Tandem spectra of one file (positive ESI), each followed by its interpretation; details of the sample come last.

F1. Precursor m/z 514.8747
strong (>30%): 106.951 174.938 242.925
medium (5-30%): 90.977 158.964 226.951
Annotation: Likely inorganic or metal-containing ion. Confidence 0.80. Retention time: 1.0 min.

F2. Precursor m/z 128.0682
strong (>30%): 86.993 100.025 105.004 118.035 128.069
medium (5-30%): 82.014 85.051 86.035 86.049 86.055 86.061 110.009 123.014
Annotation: Probably not a sample metabolite as such: magnesium adduct ion, MgC5H12O2+. Confidence 0.67. Retention time: 1.0 min.

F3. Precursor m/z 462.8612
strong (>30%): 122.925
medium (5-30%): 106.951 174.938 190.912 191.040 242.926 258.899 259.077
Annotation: Likely inorganic or metal-containing ion. Confidence 0.80. Retention time: 1.1 min.

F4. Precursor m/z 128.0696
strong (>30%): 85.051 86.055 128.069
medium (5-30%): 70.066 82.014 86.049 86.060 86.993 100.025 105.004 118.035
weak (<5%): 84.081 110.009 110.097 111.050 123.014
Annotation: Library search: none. Formula: undetermined. Precursor loses C2H2O to 86.060. By mass alone: 86.060 C4H8NO+, 84.081 C5H10N+. Retention time: 1.1 min.

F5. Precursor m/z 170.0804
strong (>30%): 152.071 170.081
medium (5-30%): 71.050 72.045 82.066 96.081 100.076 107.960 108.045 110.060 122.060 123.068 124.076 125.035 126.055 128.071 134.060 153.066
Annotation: Ion C8H12NO3+, likely [M+H]+ of C8H11NO3; structure open. Confidence 0.78. Retention time: 1.1 min.

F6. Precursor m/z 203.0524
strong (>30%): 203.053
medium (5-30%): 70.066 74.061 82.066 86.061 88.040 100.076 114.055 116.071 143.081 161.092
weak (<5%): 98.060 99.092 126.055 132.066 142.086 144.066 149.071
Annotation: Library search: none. Formula: undetermined. By mass alone: 126.055 C6H8NO2+. Retention time: 1.1 min.

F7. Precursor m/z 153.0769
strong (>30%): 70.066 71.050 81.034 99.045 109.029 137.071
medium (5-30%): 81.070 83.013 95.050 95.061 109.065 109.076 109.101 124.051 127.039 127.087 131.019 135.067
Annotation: Tentative composition C6H9N4O+. Confidence 0.86. Retention time: 1.2 min.
Ranked candidates for C6H10N4O2 [M+H-H2O]+: Linsidomine, N=c1c[n+](N2CCOCC2)[n-]o1: 0.10; other: 0.90

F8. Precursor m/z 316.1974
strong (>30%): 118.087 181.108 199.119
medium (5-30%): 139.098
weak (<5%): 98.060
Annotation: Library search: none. Formula candidates: C13H26N5O4+, score 0.43. By mass alone: 139.098 C6H11N4+. Retention time: 1.2 min.

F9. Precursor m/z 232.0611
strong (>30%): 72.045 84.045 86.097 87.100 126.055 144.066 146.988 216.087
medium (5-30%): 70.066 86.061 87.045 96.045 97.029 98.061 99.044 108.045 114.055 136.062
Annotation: [M+Na]+ of C7H15NO4S; best candidate, uncertain: 3[N-Morpholino]propane sulfonic acid, O=S(=O)(O)CCCN1CCOCC1. The call may need more than this one scan. Confidence 0.50. Retention time: 1.3 min.
Ranked candidates for C7H15NO4S [M+Na]+: 3[N-Morpholino]propane sulfonic acid, O=S(=O)(O)CCCN1CCOCC1: 0.50; other: 0.50

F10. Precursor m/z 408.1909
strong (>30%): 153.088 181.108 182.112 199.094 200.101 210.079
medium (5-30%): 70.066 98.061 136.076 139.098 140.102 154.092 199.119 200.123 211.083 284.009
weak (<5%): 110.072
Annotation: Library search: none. Formula: undetermined. By mass alone: 139.098 C6H11N4+, 136.076 C8H10NO+, 98.061 C5H8NO+. Retention time: 1.3 min.

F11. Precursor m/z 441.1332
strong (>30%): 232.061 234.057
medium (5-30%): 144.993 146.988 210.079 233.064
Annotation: Tentative composition C14H30N2NaO8S2+. Class: Oxazinanes. Confidence 0.86. Retention time: 1.3 min.

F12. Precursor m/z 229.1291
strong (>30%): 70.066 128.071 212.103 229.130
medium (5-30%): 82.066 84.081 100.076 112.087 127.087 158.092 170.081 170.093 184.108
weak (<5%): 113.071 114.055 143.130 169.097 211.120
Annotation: Assigned ions: 212.103 C9H14N3O3+, 128.071 C6H10NO2+, 84.081 C5H10N+, 70.066 C4H8N+. Ion C9H17N4O3+, likely [M+H]+ of C9H16N4O3; structure open. Class: Carboxylic acids and derivatives. Confidence 0.77. Retention time: 1.3 min.

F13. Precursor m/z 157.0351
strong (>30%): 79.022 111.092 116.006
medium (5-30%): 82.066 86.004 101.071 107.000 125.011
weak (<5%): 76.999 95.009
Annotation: Tentative composition C4H13O2S2+. The call may need more than this one scan. Much of the strong signal is not assigned to this ion. Retention time: 1.3 min.

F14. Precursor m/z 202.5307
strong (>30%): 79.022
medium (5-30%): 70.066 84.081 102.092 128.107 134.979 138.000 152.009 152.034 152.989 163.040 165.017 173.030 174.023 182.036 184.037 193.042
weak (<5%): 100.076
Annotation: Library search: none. Formula: undetermined. Retention time: 1.4 min.

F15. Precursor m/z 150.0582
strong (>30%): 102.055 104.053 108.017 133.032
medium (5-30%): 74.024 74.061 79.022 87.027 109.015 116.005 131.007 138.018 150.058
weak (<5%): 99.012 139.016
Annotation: Likely Methionine, CSCCC(N)C(=O)O (C5H11NO2S, [M+H]+). Class: Carboxylic acids and derivatives. Confidence 0.73. Retention time: 1.4 min.
Ranked candidates for C5H11NO2S [M+H]+: Methionine, CSCCC(N)C(=O)O: 0.73; other: 0.27

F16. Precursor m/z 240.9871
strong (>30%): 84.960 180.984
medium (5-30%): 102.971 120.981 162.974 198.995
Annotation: Likely inorganic or metal-containing ion. Confidence 0.80. Retention time: 1.5 min.

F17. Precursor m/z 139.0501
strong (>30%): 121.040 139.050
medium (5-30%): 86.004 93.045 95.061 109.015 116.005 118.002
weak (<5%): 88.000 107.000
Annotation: Peaks explained: 121.040 C6H5N2O+, 95.061 C5H7N2+, 93.045 C5H5N2+. [M+H]+ of C6H6N2O2; best candidate, uncertain: Urocanic acid, O=C(O)C=Cc1cnc[nH]1. Confidence 0.67. Retention time: 1.5 min.
Ranked candidates for C6H6N2O2 [M+H]+: Urocanic acid, O=C(O)C=Cc1cnc[nH]1: 0.67; 2-(1H-pyrimidin-6-ylidene)acetic acid, O=C(O)C=C1C=CN=CN1: 0.13; OC(O)=CC=C1N=CC=N1 (in silico): 0.03; other: 0.17

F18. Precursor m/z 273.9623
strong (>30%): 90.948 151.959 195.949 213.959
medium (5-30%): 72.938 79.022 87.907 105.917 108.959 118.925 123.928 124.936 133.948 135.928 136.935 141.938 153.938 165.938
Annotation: Likely inorganic or metal-containing ion. Confidence 0.80. Retention time: 1.5 min.

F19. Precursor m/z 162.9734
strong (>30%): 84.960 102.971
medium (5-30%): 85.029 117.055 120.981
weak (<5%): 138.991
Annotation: Probably not a sample metabolite as such: calcium adduct ion, CaC3H7O3S+. Confidence 0.65. Retention time: 1.5 min.

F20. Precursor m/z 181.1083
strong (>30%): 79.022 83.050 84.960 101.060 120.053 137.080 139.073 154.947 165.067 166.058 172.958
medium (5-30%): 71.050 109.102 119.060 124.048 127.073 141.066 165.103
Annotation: The ion is C8H13N4O+. A better scan would help confirm this. Much of the strong signal is not assigned to this ion. Retention time: 1.6 min.

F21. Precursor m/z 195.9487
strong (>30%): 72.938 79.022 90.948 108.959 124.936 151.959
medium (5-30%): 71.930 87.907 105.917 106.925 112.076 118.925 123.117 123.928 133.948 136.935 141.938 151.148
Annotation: Likely inorganic or metal-containing ion. Confidence 0.80. Retention time: 1.6 min.

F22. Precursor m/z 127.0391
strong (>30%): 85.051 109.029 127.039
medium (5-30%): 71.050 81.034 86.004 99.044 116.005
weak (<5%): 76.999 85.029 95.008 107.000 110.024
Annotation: Fragment formulas: 109.029 C6H5O2+, 99.044 C5H7O2+, 81.034 C5H5O+, 71.050 C4H7O+. The ion is C6H7O3+. Retention time: 1.6 min.

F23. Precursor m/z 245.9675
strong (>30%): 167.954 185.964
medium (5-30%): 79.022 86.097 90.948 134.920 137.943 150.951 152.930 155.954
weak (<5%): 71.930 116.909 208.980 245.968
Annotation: Likely inorganic or metal-containing ion. Confidence 0.80. Retention time: 1.6 min.

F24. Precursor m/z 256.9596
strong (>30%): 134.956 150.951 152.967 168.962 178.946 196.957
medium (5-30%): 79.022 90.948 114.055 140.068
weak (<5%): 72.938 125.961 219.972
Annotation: Likely inorganic or metal-containing ion. Confidence 0.80. Retention time: 1.6 min.

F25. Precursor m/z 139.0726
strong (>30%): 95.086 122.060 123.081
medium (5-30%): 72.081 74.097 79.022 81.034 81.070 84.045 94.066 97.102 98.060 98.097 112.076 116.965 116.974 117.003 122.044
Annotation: Tentative composition C4H7N6+. Possibly formed in the source. Much of the strong signal is not assigned to this ion. Retention time: 1.6 min.

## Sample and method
MS platform: Q Exactive
Medium: modified YMS agar
Run type: medium control
Extract: ethyl acetate
Dataset: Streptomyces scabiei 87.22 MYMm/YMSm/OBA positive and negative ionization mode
Tags: plant pathogen Streptomyces scabiei
Accession: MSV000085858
